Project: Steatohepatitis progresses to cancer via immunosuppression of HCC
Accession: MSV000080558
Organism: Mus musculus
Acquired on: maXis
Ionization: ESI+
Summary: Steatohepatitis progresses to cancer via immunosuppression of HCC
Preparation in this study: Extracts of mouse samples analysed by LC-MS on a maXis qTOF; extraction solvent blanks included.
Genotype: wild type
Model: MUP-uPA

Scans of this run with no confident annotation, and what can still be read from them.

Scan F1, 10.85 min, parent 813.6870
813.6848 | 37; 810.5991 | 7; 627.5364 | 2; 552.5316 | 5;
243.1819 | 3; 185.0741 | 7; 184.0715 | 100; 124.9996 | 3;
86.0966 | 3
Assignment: A weak lead: SM 42:2;O2, C47H93N2O6P, [M+H]+. A better scan would help confirm this.
Fragment ions: m/z 184.0715 C5H15NO4P+; m/z 552.5316 C35H70NO3+; m/z 813.6848 precursor

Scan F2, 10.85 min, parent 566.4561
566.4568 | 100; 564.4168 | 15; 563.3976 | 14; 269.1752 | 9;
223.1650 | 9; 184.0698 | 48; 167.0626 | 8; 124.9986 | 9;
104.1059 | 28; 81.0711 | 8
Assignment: Composition C30H65NO6P+; not identified further. A better scan would help confirm this.

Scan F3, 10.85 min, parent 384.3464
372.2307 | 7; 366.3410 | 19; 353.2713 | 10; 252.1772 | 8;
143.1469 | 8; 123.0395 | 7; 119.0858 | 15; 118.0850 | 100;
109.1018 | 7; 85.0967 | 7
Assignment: Tentatively N-Stearoyl valine, CCCCCCCCCCCCCCCCCC(=O)NC(C(=O)O)C(C)C or a related isomer (C23H45NO3, [M+H]+).
Structure candidates for C23H45NO3 [M+H]+, most likely first: N-Stearoyl valine, CCCCCCCCCCCCCCCCCC(=O)NC(C(=O)O)C(C)C (23%); 2-(octadecanoylamino)pentanoic acid, CCCCCCCCCCCCCCCCCC(=O)NC(CCC)C(=O)O (4%); none of these (73%)
Fragment ions: m/z 109.1018 C8H13+; m/z 118.0850 C5H12NO2+

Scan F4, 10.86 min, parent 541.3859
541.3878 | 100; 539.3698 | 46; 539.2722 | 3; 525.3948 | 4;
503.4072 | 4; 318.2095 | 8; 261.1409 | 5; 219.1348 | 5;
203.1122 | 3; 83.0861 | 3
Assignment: Best ion formula, uncertain: C34H53O5+. A better scan would help confirm this.

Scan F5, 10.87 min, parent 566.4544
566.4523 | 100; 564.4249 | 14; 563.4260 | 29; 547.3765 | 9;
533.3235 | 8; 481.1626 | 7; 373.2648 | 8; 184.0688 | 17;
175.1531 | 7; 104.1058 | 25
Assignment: Composition C30H65NO6P+; not identified further. A better scan would help confirm this.

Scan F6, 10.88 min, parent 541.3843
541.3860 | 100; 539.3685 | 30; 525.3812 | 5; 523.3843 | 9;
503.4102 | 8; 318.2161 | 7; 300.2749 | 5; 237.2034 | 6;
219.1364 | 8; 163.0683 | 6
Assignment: Best ion formula, uncertain: C34H53O5+. A better scan would help confirm this.

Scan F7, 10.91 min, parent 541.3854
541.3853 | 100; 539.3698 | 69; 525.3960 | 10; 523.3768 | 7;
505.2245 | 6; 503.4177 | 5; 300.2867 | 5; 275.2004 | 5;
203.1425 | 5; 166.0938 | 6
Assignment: Best ion formula, uncertain: C34H53O5+. A better scan would help confirm this.

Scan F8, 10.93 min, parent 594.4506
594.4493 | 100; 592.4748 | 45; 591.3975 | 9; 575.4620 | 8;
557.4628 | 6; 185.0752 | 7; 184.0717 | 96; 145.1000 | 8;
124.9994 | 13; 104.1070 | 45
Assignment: Best ion formula, uncertain: C31H65NO7P+. Class: Glycerophospholipids.
Fragment ions: m/z 104.1070 C5H14NO+; m/z 124.9994 C2H6O4P+; m/z 145.1000 C11H13+; m/z 184.0717 C5H15NO4P+; m/z 594.4493 precursor

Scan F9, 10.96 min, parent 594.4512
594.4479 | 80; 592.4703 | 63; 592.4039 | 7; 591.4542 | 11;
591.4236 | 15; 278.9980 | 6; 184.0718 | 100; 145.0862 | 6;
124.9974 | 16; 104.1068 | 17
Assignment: Best ion formula, uncertain: C31H65NO7P+.
Fragment ions: m/z 104.1068 C5H14NO+; m/z 124.9974 C2H6O4P+; m/z 145.0862 C7H13O3+; m/z 184.0718 C5H15NO4P+; m/z 594.4479 precursor

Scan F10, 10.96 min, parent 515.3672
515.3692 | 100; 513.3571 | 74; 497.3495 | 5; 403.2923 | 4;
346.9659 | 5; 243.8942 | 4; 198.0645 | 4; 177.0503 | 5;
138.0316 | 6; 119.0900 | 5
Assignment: Best ion formula, uncertain: C30H52NaO5+. A better scan would help confirm this.

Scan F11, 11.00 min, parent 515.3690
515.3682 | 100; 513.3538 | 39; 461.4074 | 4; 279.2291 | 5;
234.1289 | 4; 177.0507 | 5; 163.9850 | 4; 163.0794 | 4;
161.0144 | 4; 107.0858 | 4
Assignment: Best ion formula, uncertain: C30H52NaO5+. A better scan would help confirm this.

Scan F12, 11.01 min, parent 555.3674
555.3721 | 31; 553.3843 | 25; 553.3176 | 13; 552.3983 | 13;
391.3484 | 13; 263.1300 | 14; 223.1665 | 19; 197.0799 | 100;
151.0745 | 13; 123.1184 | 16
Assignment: Best ion formula, uncertain: C34H51O6+. A better scan would help confirm this.
Fragment ions: m/z 151.0745 C9H11O2+; m/z 197.0799 C10H13O4+; m/z 223.1665 C14H23O2+

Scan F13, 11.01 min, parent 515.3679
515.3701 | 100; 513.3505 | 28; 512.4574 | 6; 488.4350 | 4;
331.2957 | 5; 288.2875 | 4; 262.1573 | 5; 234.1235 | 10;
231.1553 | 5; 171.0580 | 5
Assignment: Best ion formula, uncertain: C30H52NaO5+. A better scan would help confirm this.

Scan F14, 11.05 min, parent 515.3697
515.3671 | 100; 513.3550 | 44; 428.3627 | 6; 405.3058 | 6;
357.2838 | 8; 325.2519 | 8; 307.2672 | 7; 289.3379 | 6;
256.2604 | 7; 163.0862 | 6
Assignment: Best ion formula, uncertain: C30H52NaO5+. A better scan would help confirm this.

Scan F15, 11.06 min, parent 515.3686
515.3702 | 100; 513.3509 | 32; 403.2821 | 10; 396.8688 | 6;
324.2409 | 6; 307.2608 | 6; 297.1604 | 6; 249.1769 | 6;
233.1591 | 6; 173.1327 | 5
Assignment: Best ion formula, uncertain: C30H52NaO5+. A better scan would help confirm this.

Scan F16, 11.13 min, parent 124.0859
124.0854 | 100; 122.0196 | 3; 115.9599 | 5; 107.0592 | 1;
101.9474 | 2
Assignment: Composition C6H10N3+; not identified further. A better scan would help confirm this.

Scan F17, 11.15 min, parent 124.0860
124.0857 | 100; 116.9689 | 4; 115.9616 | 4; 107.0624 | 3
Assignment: Composition C6H10N3+; not identified further. A better scan would help confirm this.

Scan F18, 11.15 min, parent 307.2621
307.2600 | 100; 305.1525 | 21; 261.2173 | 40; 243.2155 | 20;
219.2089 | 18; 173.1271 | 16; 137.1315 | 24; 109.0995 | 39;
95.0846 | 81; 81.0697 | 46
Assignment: A weak lead: FA 18:3 ethyl ester, C20H34O2, [M+H]+.
Fragment ions: m/z 81.0697 C6H9+; m/z 95.0846 C7H11+; m/z 109.0995 C8H13+ (loss of C12H22O2); m/z 137.1315 C10H17+ (loss of C10H18O2); m/z 219.2089 C16H27+ (loss of C4H8O2); m/z 261.2173 C18H29O+ (loss of C2H6O); m/z 307.2600 precursor

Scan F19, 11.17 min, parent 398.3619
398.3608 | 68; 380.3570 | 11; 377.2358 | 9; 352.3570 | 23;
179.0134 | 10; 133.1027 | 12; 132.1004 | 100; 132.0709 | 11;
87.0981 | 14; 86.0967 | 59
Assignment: Tentatively 4-methyl-2-(octadecanoylamino)pentanoic acid, CCCCCCCCCCCCCCCCCC(=O)NC(CC(C)C)C(=O)O or a related isomer (C24H47NO3, [M+H]+). A better scan would help confirm this.
Structure candidates for C24H47NO3 [M+H]+, most likely first: 4-methyl-2-(octadecanoylamino)pentanoic acid, CCCCCCCCCCCCCCCCCC(=O)NC(CC(C)C)C(=O)O (40%); 2-(octadecanoylamino)hexanoic acid, CCCCCCCCCCCCCCCCCC(=O)NC(CCCC)C(=O)O (18%); none of these (42%)
Fragment ions: m/z 86.0967 C5H12N+; m/z 132.1004 C6H14NO2+; m/z 352.3570 C23H46NO+ (loss of CH2O2); m/z 398.3608 precursor

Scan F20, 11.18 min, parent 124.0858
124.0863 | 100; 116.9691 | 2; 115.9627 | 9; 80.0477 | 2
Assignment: Composition C6H10N3+; not identified further. A better scan would help confirm this.

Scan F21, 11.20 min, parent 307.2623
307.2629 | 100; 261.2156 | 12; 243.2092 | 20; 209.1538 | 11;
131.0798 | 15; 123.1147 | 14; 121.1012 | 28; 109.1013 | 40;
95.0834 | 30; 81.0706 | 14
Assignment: Composition C20H35O2+; not identified further.

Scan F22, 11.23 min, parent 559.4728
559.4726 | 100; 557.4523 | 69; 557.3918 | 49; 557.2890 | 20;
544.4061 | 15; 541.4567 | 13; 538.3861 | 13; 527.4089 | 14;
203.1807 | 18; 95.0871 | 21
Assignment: Best ion formula, uncertain: C36H63O4+. A better scan would help confirm this.

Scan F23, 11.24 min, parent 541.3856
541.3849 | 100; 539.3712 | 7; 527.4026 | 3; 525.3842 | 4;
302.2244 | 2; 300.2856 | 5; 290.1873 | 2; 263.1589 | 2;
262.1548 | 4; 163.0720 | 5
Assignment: Best ion formula, uncertain: C32H54NaO5+. This ion alone may not settle the call.

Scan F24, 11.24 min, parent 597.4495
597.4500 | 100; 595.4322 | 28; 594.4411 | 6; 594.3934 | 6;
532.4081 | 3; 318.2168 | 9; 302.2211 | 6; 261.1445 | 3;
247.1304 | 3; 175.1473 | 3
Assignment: Best ion formula, uncertain: C36H62NaO5+. This ion alone may not settle the call.

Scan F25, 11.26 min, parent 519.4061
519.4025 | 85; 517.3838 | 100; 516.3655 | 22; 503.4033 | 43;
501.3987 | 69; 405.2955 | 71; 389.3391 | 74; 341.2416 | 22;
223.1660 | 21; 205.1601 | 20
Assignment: Best ion formula, uncertain: C32H55O5+. A better scan would help confirm this.

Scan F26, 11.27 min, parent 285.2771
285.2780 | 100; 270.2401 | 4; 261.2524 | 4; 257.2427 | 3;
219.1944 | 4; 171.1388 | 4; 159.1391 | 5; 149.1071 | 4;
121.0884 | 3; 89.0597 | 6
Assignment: Best ion formula, uncertain: C18H37O2+.

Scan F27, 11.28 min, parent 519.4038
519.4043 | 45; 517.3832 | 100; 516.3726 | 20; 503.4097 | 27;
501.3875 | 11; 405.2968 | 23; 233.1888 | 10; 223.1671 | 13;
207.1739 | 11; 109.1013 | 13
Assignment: Best ion formula, uncertain: C32H55O5+.

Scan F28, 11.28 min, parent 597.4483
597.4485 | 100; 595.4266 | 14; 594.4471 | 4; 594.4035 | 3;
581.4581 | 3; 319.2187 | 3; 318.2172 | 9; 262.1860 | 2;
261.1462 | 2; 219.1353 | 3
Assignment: Best ion formula, uncertain: C36H62NaO5+. This ion alone may not settle the call.

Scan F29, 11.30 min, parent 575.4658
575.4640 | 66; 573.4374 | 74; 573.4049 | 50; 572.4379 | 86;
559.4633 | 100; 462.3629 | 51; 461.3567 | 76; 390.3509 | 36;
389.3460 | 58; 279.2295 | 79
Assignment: Best ion formula, uncertain: C36H63O5+. A better scan would help confirm this.

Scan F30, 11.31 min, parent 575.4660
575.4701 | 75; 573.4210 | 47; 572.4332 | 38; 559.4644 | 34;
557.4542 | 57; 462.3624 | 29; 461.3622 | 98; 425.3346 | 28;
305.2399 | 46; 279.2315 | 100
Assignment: Best ion formula, uncertain: C36H63O5+. A better scan would help confirm this.
